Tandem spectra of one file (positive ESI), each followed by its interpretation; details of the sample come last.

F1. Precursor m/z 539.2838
strong (>30%): 539.284 [precursor] 155.081 [C7H11N2O2+] 127.086 [C6H11N2O+]
medium (5-30%): 537.247 385.210 326.165 [C10H24N5O7+] 283.111 272.149 215.137 183.101 [C10H15O3+] 156.082 110.068 86.060 [C4H8NO+] 84.081 [C5H10N+]
Interpretation: C24H39N6O8+; most likely C24H38N6O8 as [M+H]+. No structure assigned. Class: Polypeptides. This scan alone may not settle the call. RT = 1.4 min.
Structure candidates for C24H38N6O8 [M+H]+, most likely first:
- CC(C)C(NC(=O)C1CCCN1C(=O)CNC(=O)C1CC(O)CN1C(=O)C1CCCN1C(=O)CN)C(=O)O (in silico): 16%
- something else: 84%

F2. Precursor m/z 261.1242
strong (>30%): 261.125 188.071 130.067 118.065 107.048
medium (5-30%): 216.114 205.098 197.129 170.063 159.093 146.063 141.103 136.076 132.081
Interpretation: Mass differences fit C5H7NO3 to 132.081. Fragments with one fitting formula: 141.103 C7H13N2O+, 136.076 C8H10NO+, 132.081 C9H10N+, 118.065 C8H8N+. Often a marker: 136.076 (tyrosine immonium); isomers are possible. No confident formula. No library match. RT = 1.4 min

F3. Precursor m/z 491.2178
strong (>30%): 229.155 [C11H21N2O3+]
medium (5-30%): 489.244 342.203 268.132 263.071 247.129 [C10H19N2O5+] 246.044 [C9H12NO5S+] 243.138 [C16H19O2+] 230.158 215.138 [C10H19N2O3+] 182.045 [C8H8NO4+] 171.073 86.097 [C5H12N+] 86.059
Interpretation: C20H35N4O8S+; most likely C20H34N4O8S as [M+H]+. No structure assigned. RT = 1.4 min.
Structure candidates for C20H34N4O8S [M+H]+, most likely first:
- CC(C)CC(NC(=O)C1CCCN1C(=O)C(CC(=O)O)NC(=O)C(N)CCS(C)=O)C(=O)O (in silico): 6%
- CCC(C)C(NC(=O)C1CCCN1C(=O)C(CCS(C)=O)NC(=O)C(N)CC(=O)O)C(=O)O (in silico): 5%
- something else: 89%

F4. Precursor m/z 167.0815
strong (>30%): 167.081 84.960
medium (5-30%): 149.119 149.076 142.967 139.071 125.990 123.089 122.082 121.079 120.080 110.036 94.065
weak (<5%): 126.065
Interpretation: Tentative composition C8H11N2O2+. This scan alone may not settle the call. Some main peaks are unassigned, so the spectrum may be mixed. RT = 1.4 min

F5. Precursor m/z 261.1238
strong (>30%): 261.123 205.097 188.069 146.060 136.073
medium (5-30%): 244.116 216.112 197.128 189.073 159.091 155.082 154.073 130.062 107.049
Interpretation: Ion formula C14H17N2O3+; adduct and structure open. RT = 1.4 min

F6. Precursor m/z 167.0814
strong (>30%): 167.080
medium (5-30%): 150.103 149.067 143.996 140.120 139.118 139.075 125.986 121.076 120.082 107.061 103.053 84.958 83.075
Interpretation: Ion formula C8H11N2O2+; adduct and structure open. This scan alone may not settle the call. RT = 1.4 min

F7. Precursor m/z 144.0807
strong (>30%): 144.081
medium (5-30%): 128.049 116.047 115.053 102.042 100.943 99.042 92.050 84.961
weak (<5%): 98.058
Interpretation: Ion formula C10H10N+; adduct and structure open. RT = 1.4 min

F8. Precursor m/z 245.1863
strong (>30%): 86.096 [C5H12N+]
medium (5-30%): 240.981 217.135 205.095 202.992 154.074 147.112 [C6H15N2O2+] 143.117 [C7H15N2O+] 132.100 [C6H14NO2+] 125.075 120.081 120.009 80.944
weak (<5%): 87.098
Interpretation: C12H25N2O3+; most likely C12H24N2O3 as [M+H]+. No structure assigned. This scan alone may not settle the call. RT = 1.4 min.
Structure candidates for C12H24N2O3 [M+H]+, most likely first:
- Leucylleucine, CC(C)CC(N)C(=O)NC(CC(C)C)C(=O)O: 9%
- H-Leu-Ile-OH, CCC(C)C(NC(=O)C(N)CC(C)C)C(=O)O: 8%
- H-Ile-Leu-OH, CCC(C)C(N)C(=O)NC(CC(C)C)C(=O)O: 4%
- something else: 79%

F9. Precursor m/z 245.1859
strong (>30%): 86.096 [C5H12N+]
medium (5-30%): 154.072 132.102 [C6H14NO2+] 120.080
weak (<5%): 242.129 205.113 204.166 181.131 110.959 110.076 87.112 86.064 86.039 83.084
Interpretation: C12H25N2O3+; most likely C12H24N2O3 as [M+H]+. No structure assigned. Class: Carboxylic acids and derivatives. This scan alone may not settle the call. RT = 1.4 min.
Structure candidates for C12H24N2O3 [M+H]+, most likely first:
- Leucylleucine, CC(C)CC(N)C(=O)NC(CC(C)C)C(=O)O: 23%
- H-Leu-Ile-OH, CCC(C)C(NC(=O)C(N)CC(C)C)C(=O)O: 10%
- H-Ile-Leu-OH, CCC(C)C(N)C(=O)NC(CC(C)C)C(=O)O: 4%
- something else: 63%

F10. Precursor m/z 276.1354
strong (>30%): 205.098 [C11H13N2O2+] 188.070 [C11H10NO2+]
medium (5-30%): 247.029 159.085 156.082 146.059 [C9H8NO+] 144.079 [C10H10N+] 142.073 132.080 [C9H10N+] 130.061 [C4H8N3O2+] 129.102 [C6H13N2O+] 120.081 118.062 84.080 [C5H10N+]
Interpretation: C14H18N3O3+; most likely C14H17N3O3 as [M+H]+. No structure assigned. RT = 1.4 min.
Structure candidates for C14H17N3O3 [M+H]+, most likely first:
- Alanyl-tryptophan, CC(N)C(=O)NC(Cc1c[nH]c2ccccc12)C(=O)O: 48%
- CC(N)C(=O)NC(Cc1cc2ccccc2[nH]1)C(=O)O: 3%
- something else: 49%

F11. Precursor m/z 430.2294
strong (>30%): 302.170 [C13H24N3O5+]
medium (5-30%): 428.255 325.228 303.178 272.164 254.149 [C12H20N3O3+] 215.133 197.127 [C10H17N2O2+] 185.130 171.078 [C10H9N3+•] 169.132 129.065 [C5H9N2O2+] 101.071 [C4H9N2O+] 86.061 [C4H8NO+]
Interpretation: C18H32N5O7+; most likely C18H31N5O7 as [M+H]+. No structure assigned. This scan alone may not settle the call. RT = 1.4 min.
Structure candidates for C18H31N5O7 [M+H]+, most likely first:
- CC(C)CC(NC(=O)CN)C(=O)N1CC(O)CC1C(=O)NCC(=O)NC(C)C(=O)O (in silico): 8%
- CCC(C)C(NC(=O)CN)C(=O)N1CC(O)CC1C(=O)NCC(=O)NC(C)C(=O)O (in silico): 3%
- something else: 89%

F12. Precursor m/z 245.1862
strong (>30%): 86.096 [C5H12N+]
medium (5-30%): 245.188 [precursor] 120.084
weak (<5%): 199.180 [C11H23N2O+] 180.910 171.177 153.119 133.082 132.101 [C6H14NO2+] 132.080 130.057 115.088 110.073 87.097
Interpretation: C12H25N2O3+; most likely C12H24N2O3 as [M+H]+. No structure assigned. This scan alone may not settle the call. RT = 1.5 min.
Structure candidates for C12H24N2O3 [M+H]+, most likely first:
- Leucylleucine, CC(C)CC(N)C(=O)NC(CC(C)C)C(=O)O: 20%
- H-Leu-Ile-OH, CCC(C)C(NC(=O)C(N)CC(C)C)C(=O)O: 9%
- something else: 71%

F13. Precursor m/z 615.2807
strong (>30%): 615.284 [precursor] 247.111
medium (5-30%): 369.175 351.173 325.134 287.139 286.138 248.111 240.135 222.128 [C16H16N+] 195.112 [C10H15N2O2+] 181.095 129.102 [C6H13N2O+] 84.079 [C5H10N+]
Interpretation: C26H43N6O9S+; most likely C26H42N6O9S as [M+H]+. No structure assigned. RT = 1.5 min.
Structure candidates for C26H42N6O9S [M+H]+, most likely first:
- CSCCC(NC(=O)C1CCCN1C(=O)C(CCC(=O)O)NC(=O)C(CCCCN)NC(=O)C1CCC(=O)N1)C(=O)O (in silico): 23%
- something else: 77%

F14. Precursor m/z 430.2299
strong (>30%): 302.171 [C13H24N3O5+]
medium (5-30%): 428.253 330.164 [C14H24N3O6+] 325.230 303.174 272.160 [C12H22N3O4+] 197.124 [C5H17N4O4+] 171.077 [C7H11N2O3+] 169.133 [C9H17N2O+] 155.081 [C7H11N2O2+] 143.081 [C6H11N2O2+] 129.102 [C6H13N2O+] 87.066 86.061
Interpretation: C18H32N5O7+; most likely C18H31N5O7 as [M+H]+. No structure assigned. This scan alone may not settle the call. RT = 1.5 min.
Structure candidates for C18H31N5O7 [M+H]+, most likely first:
- CC(C)CC(NC(=O)CN)C(=O)N1CC(O)CC1C(=O)NCC(=O)NC(C)C(=O)O (in silico): 8%
- CCC(C)C(NC(=O)CN)C(=O)N1CC(O)CC1C(=O)NCC(=O)NC(C)C(=O)O (in silico): 3%
- something else: 89%

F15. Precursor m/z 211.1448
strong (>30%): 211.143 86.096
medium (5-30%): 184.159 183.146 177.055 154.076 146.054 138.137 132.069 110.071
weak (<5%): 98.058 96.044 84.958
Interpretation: Tentative composition C11H19N2O2+. RT = 1.5 min

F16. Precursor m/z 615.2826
strong (>30%): 615.281 [precursor] 247.113
medium (5-30%): 369.181 286.147 240.139 [C16H18NO+] 222.124 150.058 [C5H12NO2S+] 139.088 129.102 [C6H13N2O+]
weak (<5%): 432.982 333.051 261.124 [C14H17N2O3+] 195.116 84.081 [C5H10N+]
Interpretation: C26H43N6O9S+; most likely C26H42N6O9S as [M+H]+. No structure assigned. Class: Polypeptides. RT = 1.5 min.
Structure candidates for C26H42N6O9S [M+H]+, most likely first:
- CSCCC(NC(=O)C1CCCN1C(=O)C(CCC(=O)O)NC(=O)C(CCCCN)NC(=O)C1CCC(=O)N1)C(=O)O (in silico): 23%
- something else: 77%

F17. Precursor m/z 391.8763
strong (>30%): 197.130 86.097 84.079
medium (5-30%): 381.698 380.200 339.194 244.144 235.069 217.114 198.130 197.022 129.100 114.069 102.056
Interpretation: Fragments with one fitting formula: 102.056 C4H8NO2+, 86.097 C5H12N+, 84.079 C5H10N+. Often a marker: 86.097 (leucine or isoleucine immonium), 84.079 (lysine or pipecolate immonium); isomers are possible. No confident formula. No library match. RT = 1.6 min

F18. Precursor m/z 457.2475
strong (>30%): 261.124 [C14H17N2O3+] 197.133 [C15H17+]
medium (5-30%): 341.255 [C22H33N2O+] 262.127 229.153 [C11H21N2O3+] 217.121 203.105 188.110 181.038 143.085 [C11H11+] 136.077 121.067 86.098 84.080 [C5H10N+]
Interpretation: C24H33N4O5+; most likely C24H32N4O5 as [M+H]+. No structure assigned. Class: Carboxylic acids and derivatives. This scan alone may not settle the call. RT = 1.6 min.
Structure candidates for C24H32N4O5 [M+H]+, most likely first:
- Mabetailiamide, CC(C)C1NC(=O)C2CCCN2C(=O)C(Cc2ccc(O)cc2)NC(=O)C2CCCN2C1=O: 44%
- something else: 56%

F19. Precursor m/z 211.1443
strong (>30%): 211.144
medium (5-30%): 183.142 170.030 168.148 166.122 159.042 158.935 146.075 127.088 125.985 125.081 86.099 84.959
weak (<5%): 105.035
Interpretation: Tentative composition C11H19N2O2+. RT = 1.6 min

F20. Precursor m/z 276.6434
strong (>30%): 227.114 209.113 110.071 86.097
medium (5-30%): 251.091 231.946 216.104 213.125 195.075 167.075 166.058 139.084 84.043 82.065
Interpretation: No confident formula. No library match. RT = 1.6 min

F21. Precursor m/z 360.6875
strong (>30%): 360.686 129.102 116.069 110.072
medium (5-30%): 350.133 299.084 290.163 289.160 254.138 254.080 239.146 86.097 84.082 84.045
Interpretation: Fragments with one fitting formula: 116.069 C5H10NO2+, 86.097 C5H12N+, 84.045 C4H6NO+. Often a marker: 86.097 (leucine or isoleucine immonium), 84.045 (glutamate or glutamine fragment); isomers are possible. No confident formula. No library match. RT = 1.6 min

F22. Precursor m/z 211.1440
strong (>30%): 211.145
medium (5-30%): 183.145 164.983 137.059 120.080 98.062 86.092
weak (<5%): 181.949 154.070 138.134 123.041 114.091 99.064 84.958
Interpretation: C11H19N2O2+; most likely C11H18N2O2 as [M+H]+. No structure assigned. RT = 1.6 min

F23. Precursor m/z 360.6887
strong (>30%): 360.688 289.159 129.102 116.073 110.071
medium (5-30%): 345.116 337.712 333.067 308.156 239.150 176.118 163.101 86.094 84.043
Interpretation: No confident formula. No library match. RT = 1.6 min

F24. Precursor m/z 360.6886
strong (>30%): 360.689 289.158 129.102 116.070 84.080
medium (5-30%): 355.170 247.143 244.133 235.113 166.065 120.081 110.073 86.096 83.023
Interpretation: Fragments with one fitting formula: 116.070 C5H10NO2+, 86.096 C5H12N+, 84.080 C5H10N+, 83.023 C3H3N2O+. Often a marker: 86.096 (leucine or isoleucine immonium), 84.080 (lysine or pipecolate immonium); isomers are possible. No confident formula. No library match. RT = 1.6 min

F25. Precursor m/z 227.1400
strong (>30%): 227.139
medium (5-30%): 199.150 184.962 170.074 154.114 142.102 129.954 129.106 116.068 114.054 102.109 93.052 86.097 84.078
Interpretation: Ion formula C11H19N2O3+; adduct and structure open. This scan alone may not settle the call. RT = 1.6 min

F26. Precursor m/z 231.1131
strong (>30%): 158.096 [C11H12N+]
medium (5-30%): 231.116 214.085 [C13H12NO2+] 188.070 [C11H10NO2+] 170.057 168.077 167.067 157.084 154.062 144.084 143.073 130.063 129.066 [C5H9N2O2+] 102.055 [C4H8NO2+]
Interpretation: Likely Tetrahydroharman-3-carboxylic acid, CC1NC(C(=O)O)Cc2c1[nH]c1ccccc21 (C13H14N2O2, [M+H]+). This scan alone may not settle the call. RT = 1.7 min.
Structure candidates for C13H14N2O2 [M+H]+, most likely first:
- Tetrahydroharman-3-carboxylic acid, CC1NC(C(=O)O)Cc2c1[nH]c1ccccc21: 77%
- something else: 23%

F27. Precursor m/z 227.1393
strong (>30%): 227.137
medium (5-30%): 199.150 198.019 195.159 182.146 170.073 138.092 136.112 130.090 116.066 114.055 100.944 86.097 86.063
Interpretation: Tentative composition C11H19N2O3+. RT = 1.7 min

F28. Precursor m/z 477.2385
strong (>30%): 249.090 229.153 [C11H21N2O3+]
medium (5-30%): 477.232 [precursor] 251.067 [C11H11N2O5+] 250.092 230.162 214.051 [C12H8NO3+] 185.086 170.139 168.062 157.096 [C7H13N2O2+] 151.062 [C6H7N4O+] 150.055 [C8H8NO2+] 110.071 [C5H8N3+]
Interpretation: C20H37N4O7S+; most likely C20H36N4O7S as [M+H]+. No structure assigned. Class: Polypeptides. RT = 1.7 min.
Structure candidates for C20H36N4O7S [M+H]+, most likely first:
- CCC(C)C(NC(=O)C1CCCN1C(=O)C(CCS(C)=O)NC(=O)C(N)C(C)O)C(=O)O (in silico): 8%
- CC(C)CC(NC(=O)C1CCCN1C(=O)C(CCS(C)=O)NC(=O)C(N)C(C)O)C(=O)O (in silico): 3%
- something else: 89%

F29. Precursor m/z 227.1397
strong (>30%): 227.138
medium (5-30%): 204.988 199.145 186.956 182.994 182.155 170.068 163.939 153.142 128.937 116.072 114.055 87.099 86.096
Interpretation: Ion formula C11H19N2O3+; adduct and structure open. This scan alone may not settle the call. RT = 1.7 min

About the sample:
Species named by the depositors: Homo sapiens
MS platform: maXis
Setting: anaerobic
Material: culture supernatant
Method: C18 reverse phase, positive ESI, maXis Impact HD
Extract: SPE, 100% methanol elution
Medium: reinforced clostridial medium
Strain: Lactobacillus gasseri EX336960VC07
Project: HMP cultures full set
Repository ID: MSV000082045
